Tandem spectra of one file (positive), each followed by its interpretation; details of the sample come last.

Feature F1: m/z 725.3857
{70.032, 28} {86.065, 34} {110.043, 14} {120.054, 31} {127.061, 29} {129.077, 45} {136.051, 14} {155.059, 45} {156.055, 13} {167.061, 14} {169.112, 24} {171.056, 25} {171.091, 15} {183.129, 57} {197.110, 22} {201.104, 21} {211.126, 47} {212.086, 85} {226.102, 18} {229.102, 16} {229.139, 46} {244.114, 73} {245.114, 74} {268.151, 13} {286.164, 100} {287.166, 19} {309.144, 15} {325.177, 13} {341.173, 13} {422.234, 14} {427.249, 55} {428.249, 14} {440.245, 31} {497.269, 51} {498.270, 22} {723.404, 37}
Low-mass fragments fit 171.091 C11H11N2+, 156.055 C9H6N3+. No formula scored well. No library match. tR 2.9 min.

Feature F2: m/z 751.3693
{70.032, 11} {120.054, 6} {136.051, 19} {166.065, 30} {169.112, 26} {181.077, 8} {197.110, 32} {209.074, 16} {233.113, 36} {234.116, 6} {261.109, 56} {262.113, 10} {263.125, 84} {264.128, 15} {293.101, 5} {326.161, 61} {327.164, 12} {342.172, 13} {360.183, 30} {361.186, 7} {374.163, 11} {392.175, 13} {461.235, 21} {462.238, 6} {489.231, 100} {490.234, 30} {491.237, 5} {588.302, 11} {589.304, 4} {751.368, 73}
Best ion formula, uncertain: C38H51N6O10+. The call may need more than this one scan. (p = 0.66). tR 3.0 min.
Annotated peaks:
  751.368 C38H51N6O10+ (precursor)
  588.302 C29H42N5O8+ (C9H9NO2 lost)
  489.231 C19H33N6O9+
  461.235 C18H33N6O8+
  392.175 C26H22N3O+
  342.172 C21H20N5+
  293.101 C15H17O6+
  261.109 C11H13N6O2+
  233.113 C9H17N2O5+
  181.077 C12H9N2+
  166.065 C12H8N+
  136.051 C6H6N3O+
Structure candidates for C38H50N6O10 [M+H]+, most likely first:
  CC(C)C(NC(=O)C1CCCN1C(=O)C(N)Cc1ccc(O)cc1)C(=O)NC(CCC(=O)O)C(=O)N1CCCC1C(=O)NC(Cc1ccccc1)C(=O)O (49%)
  other (51%)

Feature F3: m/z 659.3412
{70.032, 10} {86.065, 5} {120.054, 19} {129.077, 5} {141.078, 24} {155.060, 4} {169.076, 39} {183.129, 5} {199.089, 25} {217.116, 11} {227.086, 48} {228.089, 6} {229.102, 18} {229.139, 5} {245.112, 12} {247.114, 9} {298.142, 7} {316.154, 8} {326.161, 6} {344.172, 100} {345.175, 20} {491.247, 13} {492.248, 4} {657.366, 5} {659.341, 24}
Best ion formula, uncertain: C32H47N6O9+. The call may need more than this one scan. (p = 0.68). tR 3.0 min.
Annotated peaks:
  659.341 C32H47N6O9+ (precursor)
  491.247 C19H35N6O9+ (C13H12 lost)
  344.172 C17H22N5O3+
  247.114 C7H15N6O4+
  227.086 C18H11+
  169.076 C11H9N2+
Structure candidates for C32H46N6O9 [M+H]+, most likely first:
  CC(N)C(=O)N1CCCC1C(=O)NC(Cc1ccccc1)C(=O)N1CCCC1C(=O)NC(CCC(=O)O)C(=O)NC(C(=O)O)C(C)C (in silico) (15%)
  other (85%)

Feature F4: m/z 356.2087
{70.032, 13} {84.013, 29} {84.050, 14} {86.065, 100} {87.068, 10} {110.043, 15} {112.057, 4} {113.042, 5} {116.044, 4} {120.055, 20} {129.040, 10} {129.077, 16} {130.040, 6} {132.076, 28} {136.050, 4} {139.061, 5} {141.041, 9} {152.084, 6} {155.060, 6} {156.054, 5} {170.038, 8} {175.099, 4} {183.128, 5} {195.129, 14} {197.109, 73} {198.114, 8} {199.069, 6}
Low-mass fragments fit 130.040 C7H4N3+. No formula scored well. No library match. tR 3.1 min.

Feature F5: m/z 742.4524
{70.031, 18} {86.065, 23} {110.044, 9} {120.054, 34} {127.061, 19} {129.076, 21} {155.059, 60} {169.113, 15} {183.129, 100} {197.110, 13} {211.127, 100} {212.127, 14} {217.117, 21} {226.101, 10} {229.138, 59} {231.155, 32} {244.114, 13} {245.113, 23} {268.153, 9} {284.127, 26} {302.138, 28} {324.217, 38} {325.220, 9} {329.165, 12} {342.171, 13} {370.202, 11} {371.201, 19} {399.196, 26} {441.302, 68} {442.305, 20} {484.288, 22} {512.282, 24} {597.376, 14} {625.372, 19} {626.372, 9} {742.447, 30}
Best ion formula, uncertain: C38H60N7O8+. The call may need more than this one scan. (p = 0.60). tR 3.5 min.
Annotated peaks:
  742.447 C38H60N7O8+ (precursor)
  512.282 C22H38N7O7+
  399.196 C27H27O3+
  371.201 C26H27O2+
  329.165 C22H21N2O+
  302.138 C17H20NO4+
  244.114 C6H18N3O7+
  127.061 C4H7N4O+
Structure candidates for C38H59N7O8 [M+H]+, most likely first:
  CCC(C)C(NC(=O)C(NC(=O)C1CCCN1C(=O)C(Cc1ccccc1)NC(=O)C1CCCN1C(=O)CN)C(C)CC)C(=O)NC(C(=O)O)C(C)C (13%)
  CCC(C)C(NC(=O)C1CCCN1C(=O)C(Cc1ccccc1)NC(=O)C1CCCN1C(=O)CN)C(=O)NC(CC(C)C)C(=O)NC(C(=O)O)C(C)C (7%)
  other (80%)

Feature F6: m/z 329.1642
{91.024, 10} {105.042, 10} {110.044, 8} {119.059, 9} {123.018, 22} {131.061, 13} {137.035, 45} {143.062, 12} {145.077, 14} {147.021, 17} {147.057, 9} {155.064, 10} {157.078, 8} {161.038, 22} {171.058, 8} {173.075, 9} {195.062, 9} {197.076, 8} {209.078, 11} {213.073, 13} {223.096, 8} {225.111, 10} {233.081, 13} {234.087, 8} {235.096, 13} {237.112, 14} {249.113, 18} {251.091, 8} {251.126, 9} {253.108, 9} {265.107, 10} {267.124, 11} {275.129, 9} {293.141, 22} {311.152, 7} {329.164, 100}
Probably not a sample metabolite as such: calcium adduct ion, CaC16H28NO2Na+. (p = 0.52). tR 3.6 min.

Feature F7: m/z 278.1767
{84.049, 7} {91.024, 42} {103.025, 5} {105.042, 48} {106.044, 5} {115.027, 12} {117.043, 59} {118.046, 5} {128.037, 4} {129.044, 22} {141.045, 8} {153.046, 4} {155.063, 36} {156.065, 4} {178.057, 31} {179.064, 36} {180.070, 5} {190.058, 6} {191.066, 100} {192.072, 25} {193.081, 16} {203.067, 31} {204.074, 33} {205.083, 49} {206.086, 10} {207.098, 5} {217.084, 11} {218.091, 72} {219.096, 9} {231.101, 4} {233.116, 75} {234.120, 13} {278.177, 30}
No formula scored well. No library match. tR 3.7 min.

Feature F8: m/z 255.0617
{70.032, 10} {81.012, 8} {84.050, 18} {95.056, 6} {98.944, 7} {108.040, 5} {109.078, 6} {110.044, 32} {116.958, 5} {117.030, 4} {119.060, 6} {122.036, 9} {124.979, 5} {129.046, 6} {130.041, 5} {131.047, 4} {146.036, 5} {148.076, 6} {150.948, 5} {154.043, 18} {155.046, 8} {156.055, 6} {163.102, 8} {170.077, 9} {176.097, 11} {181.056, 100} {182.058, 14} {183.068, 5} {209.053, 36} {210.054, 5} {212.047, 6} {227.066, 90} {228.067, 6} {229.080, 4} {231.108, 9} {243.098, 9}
Precursor loses CO to 227.066. Low-mass fragments fit 119.060 C7H7N2+. No formula scored well. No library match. tR 3.7 min.

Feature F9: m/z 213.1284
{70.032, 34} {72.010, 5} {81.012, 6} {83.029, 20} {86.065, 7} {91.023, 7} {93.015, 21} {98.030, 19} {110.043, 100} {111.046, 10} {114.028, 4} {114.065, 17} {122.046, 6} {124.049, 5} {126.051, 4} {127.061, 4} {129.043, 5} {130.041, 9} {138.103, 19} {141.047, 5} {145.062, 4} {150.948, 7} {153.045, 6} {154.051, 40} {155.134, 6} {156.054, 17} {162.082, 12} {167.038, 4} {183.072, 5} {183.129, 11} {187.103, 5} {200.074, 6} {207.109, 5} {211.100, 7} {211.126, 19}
No formula scored well. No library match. tR 3.8 min.

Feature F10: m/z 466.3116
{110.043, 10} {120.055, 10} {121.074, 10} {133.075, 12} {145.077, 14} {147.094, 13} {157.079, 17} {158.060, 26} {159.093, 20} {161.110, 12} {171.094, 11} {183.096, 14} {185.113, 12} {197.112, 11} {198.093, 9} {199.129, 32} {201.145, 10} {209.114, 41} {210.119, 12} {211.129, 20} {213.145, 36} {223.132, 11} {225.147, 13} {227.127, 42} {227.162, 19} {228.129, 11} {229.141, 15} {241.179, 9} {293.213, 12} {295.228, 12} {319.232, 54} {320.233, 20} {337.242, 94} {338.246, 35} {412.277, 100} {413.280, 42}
Precursor loses 3 H2O to 412.277. No formula scored well. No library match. tR 3.8 min.

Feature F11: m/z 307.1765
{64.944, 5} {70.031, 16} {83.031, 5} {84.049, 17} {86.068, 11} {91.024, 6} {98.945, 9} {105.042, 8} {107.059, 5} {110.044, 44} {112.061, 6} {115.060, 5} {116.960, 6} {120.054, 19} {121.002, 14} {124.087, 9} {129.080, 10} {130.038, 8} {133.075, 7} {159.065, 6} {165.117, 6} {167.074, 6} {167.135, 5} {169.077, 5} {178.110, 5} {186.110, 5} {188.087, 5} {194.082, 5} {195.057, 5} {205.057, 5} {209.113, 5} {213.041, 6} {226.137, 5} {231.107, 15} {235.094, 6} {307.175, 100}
Low-mass fragments fit 133.075 C8H9N2+, 124.087 C6H10N3+. No formula scored well. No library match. tR 4.0 min.

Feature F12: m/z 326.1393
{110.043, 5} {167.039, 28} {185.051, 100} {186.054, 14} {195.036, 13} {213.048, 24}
Best ion formula, uncertain: C19H20NO4+. This scan alone may not settle the call. Much of the strong signal is not assigned to this ion. tR 4.0 min.

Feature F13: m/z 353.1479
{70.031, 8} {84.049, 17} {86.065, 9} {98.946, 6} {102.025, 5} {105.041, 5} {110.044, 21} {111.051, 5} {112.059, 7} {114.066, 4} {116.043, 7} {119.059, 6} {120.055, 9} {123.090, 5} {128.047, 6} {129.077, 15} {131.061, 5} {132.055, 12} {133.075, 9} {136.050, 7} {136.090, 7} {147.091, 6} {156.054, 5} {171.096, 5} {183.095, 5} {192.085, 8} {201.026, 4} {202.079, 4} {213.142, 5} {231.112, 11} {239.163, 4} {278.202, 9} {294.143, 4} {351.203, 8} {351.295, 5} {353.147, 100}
Low-mass fragments fit 147.091 C9H11N2+, 132.055 C7H6N3+, 131.061 C8H7N2+. No formula scored well. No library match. tR 4.1 min.

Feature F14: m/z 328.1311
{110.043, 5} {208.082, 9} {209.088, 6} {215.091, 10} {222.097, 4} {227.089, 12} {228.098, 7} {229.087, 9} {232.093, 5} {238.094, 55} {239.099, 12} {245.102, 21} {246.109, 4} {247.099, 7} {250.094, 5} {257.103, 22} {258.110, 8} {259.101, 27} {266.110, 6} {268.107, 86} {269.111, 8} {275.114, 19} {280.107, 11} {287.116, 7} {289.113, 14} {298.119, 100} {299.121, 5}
Precursor loses CH2O to 298.119. Candidate ion formulas, none certain: C17H18N3O4+ 0.09. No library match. tR 4.2 min.

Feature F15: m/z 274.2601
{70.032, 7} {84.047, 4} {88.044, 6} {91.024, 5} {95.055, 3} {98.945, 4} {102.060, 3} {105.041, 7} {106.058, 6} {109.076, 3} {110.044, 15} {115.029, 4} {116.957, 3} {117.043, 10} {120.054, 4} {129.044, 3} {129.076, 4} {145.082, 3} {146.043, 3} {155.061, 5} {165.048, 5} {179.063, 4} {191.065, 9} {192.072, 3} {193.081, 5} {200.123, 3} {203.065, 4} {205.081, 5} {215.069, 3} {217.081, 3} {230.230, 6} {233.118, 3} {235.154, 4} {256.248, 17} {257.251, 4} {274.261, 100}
Precursor loses H2O to 256.248. No formula scored well. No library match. tR 4.2 min.

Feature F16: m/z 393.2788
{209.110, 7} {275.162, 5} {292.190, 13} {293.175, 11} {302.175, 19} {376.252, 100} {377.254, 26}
Precursor loses NH3 to 376.252. Candidate ion formulas, none certain: C19H41N2O4S+ 0.52. Top candidate: [M+H]+ of C19H40N2O4S. Under C19H41N2O4S+: assigned ions: 376.252 C19H38NO4S+, 209.110 C11H17N2S+. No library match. tR 4.4 min.

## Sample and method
Organism: Paenibacillus
MS platform: impact HD
Material: bacterial culture extract
Treatment: coffee extract
Time: 48 h
Medium: Nutrient Broth
Project: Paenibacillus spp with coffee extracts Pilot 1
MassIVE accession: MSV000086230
